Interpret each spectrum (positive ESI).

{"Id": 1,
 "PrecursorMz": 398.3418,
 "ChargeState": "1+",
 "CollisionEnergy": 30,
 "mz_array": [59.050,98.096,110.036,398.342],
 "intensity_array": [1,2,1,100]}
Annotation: Best ion formula, uncertain: C27H44NO+. Elutes at 11.5 min.
Annotated peaks: 398.342 C27H44NO+ precursor; 98.096 C6H12N+; 59.050 C3H7O+

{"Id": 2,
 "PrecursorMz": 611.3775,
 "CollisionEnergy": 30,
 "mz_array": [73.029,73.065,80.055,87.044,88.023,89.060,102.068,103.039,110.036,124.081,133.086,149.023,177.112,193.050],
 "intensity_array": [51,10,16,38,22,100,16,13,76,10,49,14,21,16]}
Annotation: By mass alone: 103.039 C4H7O3+, 89.060 C4H9O2+, 87.044 C4H7O2+, 73.065 C4H9O+, 73.029 C3H5O2+. Candidate ion formulas, none certain: C33H55O10+ (87% of fragment height). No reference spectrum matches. The spectrum may be mixed. Elutes at 11.7 min.

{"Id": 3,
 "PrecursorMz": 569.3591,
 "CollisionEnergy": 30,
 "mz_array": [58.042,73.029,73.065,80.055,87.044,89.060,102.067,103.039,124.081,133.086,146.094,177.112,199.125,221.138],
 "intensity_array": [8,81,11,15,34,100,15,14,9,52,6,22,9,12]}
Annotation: By mass alone: 103.039 C4H7O3+, 89.060 C4H9O2+, 87.044 C4H7O2+, 73.065 C4H9O+, 73.029 C3H5O2+. Candidate ion formulas, none certain: C31H54O7P+ (91% of fragment height). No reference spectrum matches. The spectrum may be mixed. Elutes at 11.1 min.

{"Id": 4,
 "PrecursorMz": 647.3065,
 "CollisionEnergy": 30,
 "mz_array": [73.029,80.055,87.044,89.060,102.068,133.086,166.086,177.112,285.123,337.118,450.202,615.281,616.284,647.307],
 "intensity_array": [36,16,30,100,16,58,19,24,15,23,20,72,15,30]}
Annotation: Neutral losses: CH4O to 615.281. By mass alone: 89.060 C4H9O2+, 87.044 C4H7O2+, 73.029 C3H5O2+. No confident formula. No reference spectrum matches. The spectrum may be mixed. Elutes at 11.2 min.

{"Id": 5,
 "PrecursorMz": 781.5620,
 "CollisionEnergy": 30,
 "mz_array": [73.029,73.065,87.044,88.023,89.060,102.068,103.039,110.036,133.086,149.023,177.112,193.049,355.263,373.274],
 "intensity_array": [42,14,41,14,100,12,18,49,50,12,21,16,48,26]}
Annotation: Best ion formula, uncertain: C48H77O8+. The spectrum may be mixed. Elutes at 11.7 min.
Annotated peaks: 373.274 C24H37O3+; 355.263 C24H35O2+; 193.049 C10H9O4+; 149.023 C8H5O3+; 110.036 C6H6O2+•; 103.039 C4H7O3+; 87.044 C4H7O2+; 73.065 C4H9O+; 73.029 C3H5O2+
Chance of each structure for C24H38O4 [2M+H]+: 3alpha,12beta-Dihydroxy-5beta-chol-9(11)-en-24-oic Acid, CC(CCC(=O)O)C1CCC2C3CCC4CC(O)CCC4(C)C3=CC(O)C12C 10%; 7alpha-hydroxy-3-oxo-5beta-cholan-24-oate, CC(CCC(=O)O)C1CCC2C3C(O)CC4CC(=O)CCC4(C)C3CCC12C 9%; CC(CCC(=O)O)C1CCC2C3CC(=O)C4CC(O)CCC4(C)C3CCC12C 5%; something else 76%

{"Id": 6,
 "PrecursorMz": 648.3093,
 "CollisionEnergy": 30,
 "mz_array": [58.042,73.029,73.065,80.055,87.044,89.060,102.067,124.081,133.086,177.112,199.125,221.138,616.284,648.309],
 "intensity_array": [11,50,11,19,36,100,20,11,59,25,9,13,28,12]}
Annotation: By mass alone: 89.060 C4H9O2+, 87.044 C4H7O2+, 73.065 C4H9O+, 73.029 C3H5O2+. No confident formula. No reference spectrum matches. The spectrum may be mixed. Elutes at 11.2 min.

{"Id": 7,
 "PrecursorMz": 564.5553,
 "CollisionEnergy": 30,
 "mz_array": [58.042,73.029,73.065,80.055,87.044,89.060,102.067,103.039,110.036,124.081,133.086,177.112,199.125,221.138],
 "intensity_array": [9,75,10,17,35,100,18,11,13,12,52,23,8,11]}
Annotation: By mass alone: 103.039 C4H7O3+, 89.060 C4H9O2+, 87.044 C4H7O2+, 73.065 C4H9O+, 73.029 C3H5O2+. No confident formula. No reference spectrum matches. The spectrum may be mixed. Elutes at 11.4 min.

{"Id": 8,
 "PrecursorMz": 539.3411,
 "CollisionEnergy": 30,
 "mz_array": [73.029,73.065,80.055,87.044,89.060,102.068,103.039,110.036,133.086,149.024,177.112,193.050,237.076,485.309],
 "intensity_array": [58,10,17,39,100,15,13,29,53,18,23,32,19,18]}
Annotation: The ion is C29H48NO8+. Class: Steroids and steroid derivatives. What was isolated is the M+1 isotope of that ion. The spectrum may be mixed. Elutes at 11.4 min.

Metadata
Instrument: Thermo Scientific Q Exactive Plus
